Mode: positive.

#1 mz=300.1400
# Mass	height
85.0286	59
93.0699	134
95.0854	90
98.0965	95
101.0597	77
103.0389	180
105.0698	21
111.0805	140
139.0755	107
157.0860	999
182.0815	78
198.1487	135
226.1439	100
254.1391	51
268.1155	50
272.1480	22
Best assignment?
Small ions: 157.0860 C8H13O3+, 111.0805 C7H11O+, 103.0389 C4H7O3+, 98.0965 C6H12N+, 95.0854 C7H11+, 93.0699 C7H9+, 85.0286 C4H5O2+. Formula: undetermined. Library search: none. Retention 450 s.

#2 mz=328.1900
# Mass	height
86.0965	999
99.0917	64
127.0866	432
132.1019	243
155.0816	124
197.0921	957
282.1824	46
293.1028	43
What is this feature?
Small ions: 127.0866 C6H11N2O+, 99.0917 C5H11N2+, 86.0965 C5H12N+. Formula: undetermined. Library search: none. Retention 449 s.

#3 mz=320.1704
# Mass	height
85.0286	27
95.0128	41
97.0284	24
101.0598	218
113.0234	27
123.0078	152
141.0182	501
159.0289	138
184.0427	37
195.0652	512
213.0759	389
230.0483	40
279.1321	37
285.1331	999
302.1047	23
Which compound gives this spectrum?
Best ion formula, uncertain: C14H26NO7+. Retention 434 s.
Peak formulas, by exact mass: m/z 95.0128 C5H3O2+ | m/z 101.0598 C5H9O2+ | m/z 141.0182 C6H5O4+ | m/z 159.0289 C6H7O5+ | m/z 285.1331 C14H21O6+ (loss of H2O + NH3)

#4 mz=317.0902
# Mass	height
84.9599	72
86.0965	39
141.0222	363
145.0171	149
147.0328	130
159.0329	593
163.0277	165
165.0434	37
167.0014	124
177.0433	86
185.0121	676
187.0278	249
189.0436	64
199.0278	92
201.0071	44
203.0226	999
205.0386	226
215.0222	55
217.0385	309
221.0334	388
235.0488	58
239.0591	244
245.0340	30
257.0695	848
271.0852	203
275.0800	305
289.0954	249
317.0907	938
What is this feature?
Reads as metal adduct ion. Retention 444 s.

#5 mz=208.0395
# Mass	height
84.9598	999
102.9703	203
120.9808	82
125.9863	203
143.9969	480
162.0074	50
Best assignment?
Likely calcium adduct ion: CaC7H10N3O2+. Retention 457 s.

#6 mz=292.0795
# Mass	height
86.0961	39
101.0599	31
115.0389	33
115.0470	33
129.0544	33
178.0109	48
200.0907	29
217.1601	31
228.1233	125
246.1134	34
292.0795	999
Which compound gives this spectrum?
Composition C12H15NNaO6+; not identified further. This ion alone may not settle the call. Retention 436 s.

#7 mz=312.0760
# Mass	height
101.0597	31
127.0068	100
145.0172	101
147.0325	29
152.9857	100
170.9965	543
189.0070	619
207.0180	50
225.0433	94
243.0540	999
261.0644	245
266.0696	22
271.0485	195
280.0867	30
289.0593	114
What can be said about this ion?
Tentative formulas, best first: C10H20NO6P2+ (88% of fragment height). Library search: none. Retention 434 s.

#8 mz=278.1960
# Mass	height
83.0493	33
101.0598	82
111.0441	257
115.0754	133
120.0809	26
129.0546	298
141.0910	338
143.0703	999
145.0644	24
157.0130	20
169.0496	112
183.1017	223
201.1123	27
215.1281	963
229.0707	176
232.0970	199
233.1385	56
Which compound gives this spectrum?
C13H28NO5+; most likely C13H24O5 as [M+NH4]+. No structure assigned. Retention 445 s.
Peak formulas, by exact mass: m/z 101.0598 C5H9O2+ | m/z 111.0441 C6H7O2+ | m/z 115.0754 C6H11O2+ | m/z 129.0546 C6H9O3+ | m/z 141.0910 C8H13O2+ | m/z 143.0703 C7H11O3+ | m/z 183.1017 C10H15O3+ (loss of C3H13NO2) | m/z 215.1281 C11H19O4+ (loss of C2H9NO) | m/z 233.1385 C11H21O5+ (loss of C2H7N)
Structure candidates for C13H24O5 [M+NH4]+, most likely first: 6-(7-hydroxyheptoxy)-6-oxohexanoic acid, O=C(O)CCCCC(=O)OCCCCCCCO 6% | O=C(O)CCCCCC(=O)OCCCCCCO (in silico) 5% | 6-O-(6-hydroxyhexyl) 1-O-methyl hexanedioate, COC(=O)CCCCC(=O)OCCCCCCO 4% | something else 85%

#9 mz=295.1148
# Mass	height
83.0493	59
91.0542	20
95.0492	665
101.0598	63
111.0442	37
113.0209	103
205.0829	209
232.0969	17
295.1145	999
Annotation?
Best ion formula, uncertain: C13H20NaO6+. Retention 456 s.
Peak formulas, by exact mass: m/z 83.0493 C5H7O+ | m/z 95.0492 C6H7O+ | m/z 101.0598 C5H9O2+ | m/z 111.0442 C6H7O2+ | m/z 113.0209 C3H6NaO3+ | m/z 205.0829 C10H14NaO3+ (loss of C3H6O3) | m/z 295.1145 C13H20NaO6+ precursor

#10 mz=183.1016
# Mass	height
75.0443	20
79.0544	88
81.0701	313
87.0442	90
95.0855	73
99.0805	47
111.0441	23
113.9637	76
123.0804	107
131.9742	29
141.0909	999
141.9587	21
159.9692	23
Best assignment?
C10H15O3+; most likely C10H14O3 as [M+H]+. No structure assigned. Retention 442 s.
Peak formulas, by exact mass: m/z 79.0544 C6H7+ | m/z 81.0701 C6H9+ | m/z 87.0442 C4H7O2+ (loss of C6H8O) | m/z 95.0855 C7H11+ (loss of C3H4O3) | m/z 99.0805 C6H11O+ (loss of C4H4O2) | m/z 123.0804 C8H11O+ (loss of C2H4O2) | m/z 141.0909 C8H13O2+ (loss of C2H2O)

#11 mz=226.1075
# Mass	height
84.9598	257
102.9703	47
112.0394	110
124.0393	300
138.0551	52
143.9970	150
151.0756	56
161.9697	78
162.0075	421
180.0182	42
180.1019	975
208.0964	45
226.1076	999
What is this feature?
C11H16NO4+; most likely C11H15NO4 as [M+H]+. No structure assigned. Retention 452 s.
Peak formulas, by exact mass: m/z 112.0394 C5H6NO2+ | m/z 124.0393 C6H6NO2+ | m/z 138.0551 C7H8NO2+ (loss of C4H8O2) | m/z 151.0756 C9H11O2+ (loss of C2H5NO2) | m/z 180.1019 C10H14NO2+ (loss of CH2O2) | m/z 208.0964 C11H14NO3+ (loss of H2O) | m/z 226.1076 C11H16NO4+ precursor
Structure candidates for C11H15NO4 [M+H]+, most likely first: CC(C)CC(C(=O)O)N(C=O)c1ccco1 (in silico) 15% | something else 85%

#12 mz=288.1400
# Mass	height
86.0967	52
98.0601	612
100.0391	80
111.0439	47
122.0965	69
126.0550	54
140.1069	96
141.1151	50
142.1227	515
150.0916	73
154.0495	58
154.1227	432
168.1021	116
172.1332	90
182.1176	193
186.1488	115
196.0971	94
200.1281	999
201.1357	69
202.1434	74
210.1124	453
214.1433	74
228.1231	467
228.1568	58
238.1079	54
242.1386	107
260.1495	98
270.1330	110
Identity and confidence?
Small ions: 150.0916 C9H12NO+, 142.1227 C8H16NO+, 122.0965 C8H12N+, 98.0601 C5H8NO+, 86.0967 C5H12N+. Formula: undetermined. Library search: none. Retention 436 s.

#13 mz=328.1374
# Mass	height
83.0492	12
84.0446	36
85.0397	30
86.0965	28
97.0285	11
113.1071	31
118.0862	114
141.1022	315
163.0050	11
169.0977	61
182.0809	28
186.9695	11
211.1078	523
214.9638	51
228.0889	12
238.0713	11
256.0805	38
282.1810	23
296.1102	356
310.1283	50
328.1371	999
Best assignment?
Composition C13H23NNaO7+; not identified further. This ion alone may not settle the call. Retention 432 s.

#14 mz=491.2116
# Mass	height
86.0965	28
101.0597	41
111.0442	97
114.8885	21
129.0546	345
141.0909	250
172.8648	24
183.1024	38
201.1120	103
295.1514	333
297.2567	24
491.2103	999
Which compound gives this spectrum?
Small ions: 111.0442 C6H7O2+, 86.0965 C5H12N+. Formula: undetermined. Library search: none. Retention 453 s.

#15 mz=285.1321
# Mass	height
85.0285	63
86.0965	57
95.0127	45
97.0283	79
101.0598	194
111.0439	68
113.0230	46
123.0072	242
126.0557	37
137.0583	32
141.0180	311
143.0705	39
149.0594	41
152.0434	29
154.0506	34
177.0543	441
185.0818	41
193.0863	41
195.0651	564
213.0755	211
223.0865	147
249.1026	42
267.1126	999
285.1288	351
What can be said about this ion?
Best ion formula, uncertain: C14H21O6+. Retention 439 s.

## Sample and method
Organism: Serratia plymuthica
Acquired on: Q-Exactive
Study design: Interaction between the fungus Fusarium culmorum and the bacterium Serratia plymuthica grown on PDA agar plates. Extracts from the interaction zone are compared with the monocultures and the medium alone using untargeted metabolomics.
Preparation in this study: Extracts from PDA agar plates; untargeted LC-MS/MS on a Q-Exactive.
Treatment: monoculture
Medium: PDA agar
Title: Fusarium - Serratia Interaction
Keywords: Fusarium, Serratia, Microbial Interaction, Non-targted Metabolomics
